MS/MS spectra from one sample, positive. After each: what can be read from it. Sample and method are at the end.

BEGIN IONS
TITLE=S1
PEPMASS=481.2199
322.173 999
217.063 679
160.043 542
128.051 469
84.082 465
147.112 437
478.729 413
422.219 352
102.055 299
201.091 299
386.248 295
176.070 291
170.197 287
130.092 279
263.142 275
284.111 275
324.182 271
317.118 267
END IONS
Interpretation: Small ions: 147.112 C6H15N2O2+, 128.051 C9H6N+, 102.055 C4H8NO2+, 84.082 C5H10N+. Observed at 155 s.

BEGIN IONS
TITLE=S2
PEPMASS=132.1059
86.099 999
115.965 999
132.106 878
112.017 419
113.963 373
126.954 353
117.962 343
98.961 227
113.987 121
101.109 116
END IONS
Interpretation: Losses from the precursor: CH2O2 to 86.099. Observed at 201 s.

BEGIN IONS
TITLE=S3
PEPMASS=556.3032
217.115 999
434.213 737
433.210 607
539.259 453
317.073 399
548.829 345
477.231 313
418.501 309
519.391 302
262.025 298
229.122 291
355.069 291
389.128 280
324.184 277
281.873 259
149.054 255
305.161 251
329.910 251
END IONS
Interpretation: Ion formula C24H46NO13+; adduct and structure open. A better scan would help confirm this. Observed at 217 s.

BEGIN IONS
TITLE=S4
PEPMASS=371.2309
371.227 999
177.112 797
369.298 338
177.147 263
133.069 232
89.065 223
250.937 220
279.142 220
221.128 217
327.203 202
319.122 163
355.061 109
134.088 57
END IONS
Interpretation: Ion formula C16H35O9+; adduct and structure open. A better scan would help confirm this. Observed at 147 s.

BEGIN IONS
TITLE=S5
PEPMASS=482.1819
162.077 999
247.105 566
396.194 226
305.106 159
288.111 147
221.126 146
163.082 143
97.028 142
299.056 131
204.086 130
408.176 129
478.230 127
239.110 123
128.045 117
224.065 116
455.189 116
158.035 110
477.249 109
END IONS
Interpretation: Tentative formulas, best first: C24H29NNaO8+ 0.08. Observed at 138 s.

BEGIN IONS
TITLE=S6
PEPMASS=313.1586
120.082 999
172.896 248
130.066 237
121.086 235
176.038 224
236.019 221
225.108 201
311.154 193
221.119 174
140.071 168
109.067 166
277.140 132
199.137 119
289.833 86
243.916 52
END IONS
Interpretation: Small ions: 109.067 C7H9O+. Tentative formulas, best first: C15H25N2O3S+ 0.11. Observed at 163 s.

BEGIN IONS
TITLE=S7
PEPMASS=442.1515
295.094 999
162.073 233
176.057 203
247.102 188
296.102 142
221.131 118
248.105 112
116.074 90
313.098 88
144.064 78
231.053 75 C10H7N4O3+
257.070 69
305.092 59
89.087 58
145.050 53
285.109 53
423.249 53
283.118 53
END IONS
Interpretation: [M+H]+ of C19H19N7O6, probably folic acid, Nc1nc(=O)c2nc(CNc3ccc(C(=O)NC(CCC(=O)O)C(=O)O)cc3)cnc2[nH]1. Likely class: Carboxylic acids and derivatives. (p = 0.81). Observed at 114 s.
Ranked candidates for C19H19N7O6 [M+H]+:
- folic acid, Nc1nc(=O)c2nc(CNc3ccc(C(=O)NC(CCC(=O)O)C(=O)O)cc3)cnc2[nH]1, p=0.81
- other, p=0.19

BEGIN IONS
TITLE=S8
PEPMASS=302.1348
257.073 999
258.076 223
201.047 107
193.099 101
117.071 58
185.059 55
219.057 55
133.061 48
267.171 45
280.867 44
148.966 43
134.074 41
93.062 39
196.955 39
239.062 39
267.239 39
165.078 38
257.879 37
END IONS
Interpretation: Tentative formulas, best first: C17H21NO2P+ 0.09. Observed at 204 s.

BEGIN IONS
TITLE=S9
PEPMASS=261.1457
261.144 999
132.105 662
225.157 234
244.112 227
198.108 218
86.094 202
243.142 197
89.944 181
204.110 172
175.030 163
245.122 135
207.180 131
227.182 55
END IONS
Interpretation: Best ion formula, uncertain: C11H21N2O5+. A better scan would help confirm this. Some main peaks are unassigned, so the spectrum may be mixed. Observed at 86 s.

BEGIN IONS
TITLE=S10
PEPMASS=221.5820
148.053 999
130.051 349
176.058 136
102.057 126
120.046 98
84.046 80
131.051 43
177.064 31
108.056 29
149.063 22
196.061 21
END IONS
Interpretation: Not annotated. Observed at 135 s.

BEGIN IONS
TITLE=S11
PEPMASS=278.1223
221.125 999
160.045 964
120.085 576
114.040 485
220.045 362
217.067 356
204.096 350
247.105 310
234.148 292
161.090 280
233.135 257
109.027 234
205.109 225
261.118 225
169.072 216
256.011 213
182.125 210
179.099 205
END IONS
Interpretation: Tentative formulas, best first: C15H20NO2S+ 0.34. Observed at 142 s.

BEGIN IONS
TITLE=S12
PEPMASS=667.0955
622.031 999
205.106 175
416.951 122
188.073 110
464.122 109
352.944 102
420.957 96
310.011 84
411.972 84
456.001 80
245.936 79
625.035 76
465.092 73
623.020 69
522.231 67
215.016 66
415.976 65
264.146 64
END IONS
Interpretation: Losses from the precursor: C2H7N to 622.031. Observed at 71 s.

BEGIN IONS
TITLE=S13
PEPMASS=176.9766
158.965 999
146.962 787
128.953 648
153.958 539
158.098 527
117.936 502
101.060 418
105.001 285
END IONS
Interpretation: Reads as inorganic or metal-containing ion. (p = 0.80). Observed at 157 s.

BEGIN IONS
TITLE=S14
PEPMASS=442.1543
295.096 999
296.094 340
313.118 282
256.055 270 C9H10N3O6+
331.203 258
182.018 213
204.099 213
315.069 203
305.063 200 C11H9N6O5+
440.358 197
314.923 188
249.067 185 C15H9N2O2+
295.012 170
439.352 149
198.936 140
296.343 100
439.907 100
295.143 91
END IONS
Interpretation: [M+H]+ of C19H19N7O6; best candidate, uncertain: folic acid, Nc1nc(=O)c2nc(CNc3ccc(C(=O)NC(CCC(=O)O)C(=O)O)cc3)cnc2[nH]1. A better scan would help confirm this. (p = 0.51). Observed at 75 s.
Ranked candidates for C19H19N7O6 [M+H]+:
- folic acid, Nc1nc(=O)c2nc(CNc3ccc(C(=O)NC(CCC(=O)O)C(=O)O)cc3)cnc2[nH]1, p=0.51
- other, p=0.49

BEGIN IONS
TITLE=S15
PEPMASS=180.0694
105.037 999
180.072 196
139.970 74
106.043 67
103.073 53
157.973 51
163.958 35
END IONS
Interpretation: Losses from the precursor: C2H5NO2 to 105.037. Tentative formulas, best first: C6H14NO3S+ 0.37. Observed at 108 s.

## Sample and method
Species: Homo sapiens
Acquired on: maXis
Preparation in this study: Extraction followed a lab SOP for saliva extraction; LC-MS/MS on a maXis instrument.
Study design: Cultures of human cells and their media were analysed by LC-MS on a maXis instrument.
Sample metadata: method: maXis; material: cell culture
Project: Human cell cultures
Accession: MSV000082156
